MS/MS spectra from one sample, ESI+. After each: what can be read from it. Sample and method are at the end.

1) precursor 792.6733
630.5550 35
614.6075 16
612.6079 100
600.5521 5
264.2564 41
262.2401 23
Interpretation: Likely the lipid HexCer 42:2;O2 (C48H91NO8, [M+H-H2O]+). It comes off at 23.8 min.

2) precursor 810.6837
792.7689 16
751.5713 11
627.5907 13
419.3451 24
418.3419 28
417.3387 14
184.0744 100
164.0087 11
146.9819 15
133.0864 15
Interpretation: By mass alone: 133.0864 C6H13O3+. No formula scored well. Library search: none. It comes off at 23.8 min.

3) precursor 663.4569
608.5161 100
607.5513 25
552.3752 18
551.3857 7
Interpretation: Composition C42H64O4P+; not identified further. This scan alone may not settle the call. Much of the strong signal is not assigned to this ion. It comes off at 24.1 min.

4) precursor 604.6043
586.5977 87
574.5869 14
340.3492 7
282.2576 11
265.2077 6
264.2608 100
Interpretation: Ion formula probably C40H78NO2+. It comes off at 23.7 min.

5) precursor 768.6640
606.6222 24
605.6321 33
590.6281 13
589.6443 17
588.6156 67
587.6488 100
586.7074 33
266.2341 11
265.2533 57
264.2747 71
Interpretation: Composition C46H88NO7+; not identified further. What was isolated is the M+2 isotope of that ion. It comes off at 23.8 min.

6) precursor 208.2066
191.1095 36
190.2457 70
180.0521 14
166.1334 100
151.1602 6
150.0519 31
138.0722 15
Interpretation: Ion formula probably C14H26N+. Much of the strong signal is not assigned to this ion. It comes off at 24.0 min.

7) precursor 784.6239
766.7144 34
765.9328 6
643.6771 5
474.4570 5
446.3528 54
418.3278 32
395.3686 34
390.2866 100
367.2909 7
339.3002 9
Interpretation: Ion formula probably C45H87NO7P+. This scan alone may not settle the call. It comes off at 24.1 min.

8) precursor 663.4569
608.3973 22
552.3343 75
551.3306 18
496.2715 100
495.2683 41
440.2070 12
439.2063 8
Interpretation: [M+H]+ of C42H63O4P, probably Tris(2,4-di-tert-butylphenyl)phosphate, CC(C)(C)c1ccc(OP(=O)(Oc2ccc(C(C)(C)C)cc2C(C)(C)C)Oc2ccc(C(C)(C)C)cc2C(C)(C)C)c(C(C)(C)C)c1. It comes off at 24.1 min.

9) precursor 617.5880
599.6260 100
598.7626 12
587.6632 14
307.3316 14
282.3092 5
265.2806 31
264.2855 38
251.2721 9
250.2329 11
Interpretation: Ion formula probably C41H77O3+. This ion alone may not settle the call. Much of the strong signal is not assigned to this ion. It comes off at 24.1 min.

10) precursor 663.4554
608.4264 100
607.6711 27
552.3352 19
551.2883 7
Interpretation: Composition C42H64O4P+; not identified further. This scan alone may not settle the call. It comes off at 23.8 min.

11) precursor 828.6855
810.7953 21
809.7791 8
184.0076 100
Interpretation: Ion formula probably C48H95NO7P+. This scan alone may not settle the call. It comes off at 24.2 min.

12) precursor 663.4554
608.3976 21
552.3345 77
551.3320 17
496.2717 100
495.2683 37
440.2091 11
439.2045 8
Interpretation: [M+H]+ of C42H63O4P, probably Tris(2,4-di-tert-butylphenyl)phosphate, CC(C)(C)c1ccc(OP(=O)(Oc2ccc(C(C)(C)C)cc2C(C)(C)C)Oc2ccc(C(C)(C)C)cc2C(C)(C)C)c(C(C)(C)C)c1. It comes off at 24.2 min.

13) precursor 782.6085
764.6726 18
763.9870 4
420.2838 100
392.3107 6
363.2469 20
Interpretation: Likely the lipid PE 40:2 (C45H86NO8P, [M+H-H2O]+). It comes off at 24.0 min.

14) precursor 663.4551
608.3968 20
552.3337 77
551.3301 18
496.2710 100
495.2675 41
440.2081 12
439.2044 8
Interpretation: Composition C42H64O4P+; not identified further. It comes off at 23.9 min.

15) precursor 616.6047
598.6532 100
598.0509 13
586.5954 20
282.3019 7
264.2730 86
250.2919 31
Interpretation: Composition C41H78NO2+; not identified further. This scan alone may not settle the call. Much of the strong signal is not assigned to this ion. It comes off at 24.2 min.

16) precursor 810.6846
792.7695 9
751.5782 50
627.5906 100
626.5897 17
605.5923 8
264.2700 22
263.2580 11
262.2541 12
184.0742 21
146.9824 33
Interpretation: Ion formula probably C48H92NO8+. It comes off at 23.6 min.

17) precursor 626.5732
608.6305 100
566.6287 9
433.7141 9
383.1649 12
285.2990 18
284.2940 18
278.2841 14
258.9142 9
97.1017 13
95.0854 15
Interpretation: Ion formula probably C38H76NO5+. It comes off at 24.0 min.

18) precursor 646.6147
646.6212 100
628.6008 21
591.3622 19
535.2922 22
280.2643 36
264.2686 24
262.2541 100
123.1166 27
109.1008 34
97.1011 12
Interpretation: By mass alone: 97.1011 C7H13+. No formula scored well. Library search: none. It comes off at 23.8 min.

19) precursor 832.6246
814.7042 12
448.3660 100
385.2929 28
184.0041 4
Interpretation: Composition C49H87NO7P+; not identified further. This scan alone may not settle the call. It comes off at 24.0 min.

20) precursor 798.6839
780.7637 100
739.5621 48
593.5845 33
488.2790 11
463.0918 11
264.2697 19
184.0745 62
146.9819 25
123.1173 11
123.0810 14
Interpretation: By mass alone: 123.1173 C9H15+, 123.0810 C8H11O+. No formula scored well. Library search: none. It comes off at 24.2 min.

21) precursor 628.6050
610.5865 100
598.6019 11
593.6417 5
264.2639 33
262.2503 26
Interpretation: Ion formula probably C42H78NO2+. It comes off at 24.0 min.

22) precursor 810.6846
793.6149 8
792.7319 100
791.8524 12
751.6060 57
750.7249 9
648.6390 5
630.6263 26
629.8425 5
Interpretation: Ion formula probably C48H92NO8+. Much of the strong signal is not assigned to this ion. It comes off at 23.6 min.

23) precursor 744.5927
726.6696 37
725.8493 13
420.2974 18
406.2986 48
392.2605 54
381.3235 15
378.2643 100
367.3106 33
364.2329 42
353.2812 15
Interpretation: Ion formula probably C42H83NO7P+. It comes off at 23.8 min.
Peaks: 378.2643: C22H36NO4+; 406.2986: C24H40NO4+

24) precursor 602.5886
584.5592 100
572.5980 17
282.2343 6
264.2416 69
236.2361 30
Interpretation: Ion formula probably C40H76NO2+. Much of the strong signal is not assigned to this ion. It comes off at 23.7 min.

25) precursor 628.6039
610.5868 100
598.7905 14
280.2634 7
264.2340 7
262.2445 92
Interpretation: Composition C42H78NO2+; not identified further. This scan alone may not settle the call. Much of the strong signal is not assigned to this ion. It comes off at 23.8 min.

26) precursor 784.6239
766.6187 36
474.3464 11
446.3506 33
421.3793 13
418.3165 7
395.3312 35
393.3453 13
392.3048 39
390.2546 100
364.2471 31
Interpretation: Ion formula probably C45H87NO7P+. It comes off at 24.2 min.

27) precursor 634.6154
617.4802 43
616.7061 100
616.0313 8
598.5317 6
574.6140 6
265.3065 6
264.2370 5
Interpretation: Ion formula probably C41H80NO3+. This scan alone may not settle the call. Much of the strong signal is not assigned to this ion. It comes off at 24.2 min.

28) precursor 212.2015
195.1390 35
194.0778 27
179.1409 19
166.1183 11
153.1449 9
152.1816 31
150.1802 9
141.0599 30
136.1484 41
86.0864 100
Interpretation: Ion formula probably C13H26NO+. Much of the strong signal is not assigned to this ion. It comes off at 23.9 min.

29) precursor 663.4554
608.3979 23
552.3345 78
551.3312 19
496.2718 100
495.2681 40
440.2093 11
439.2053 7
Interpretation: [M+H]+ of C42H63O4P, probably Tris(2,4-di-tert-butylphenyl)phosphate, CC(C)(C)c1ccc(OP(=O)(Oc2ccc(C(C)(C)C)cc2C(C)(C)C)Oc2ccc(C(C)(C)C)cc2C(C)(C)C)c(C(C)(C)C)c1. It comes off at 23.8 min.

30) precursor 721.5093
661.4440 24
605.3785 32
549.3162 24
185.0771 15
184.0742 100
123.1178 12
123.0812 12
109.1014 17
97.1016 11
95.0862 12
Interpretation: By mass alone: 123.1178 C9H15+, 123.0812 C8H11O+, 109.1014 C8H13+, 97.1016 C7H13+, 95.0862 C7H11+. No formula scored well. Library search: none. It comes off at 24.0 min.

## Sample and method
Organism or sample type: Homo sapiens
Instrument: LTQ Orbitrap Velos
Sample: material: cells; time: 24 h; strain: HEK293T-ACE2; treatment: SARS-CoV-2 infection (USA-WA1/2020)
Project: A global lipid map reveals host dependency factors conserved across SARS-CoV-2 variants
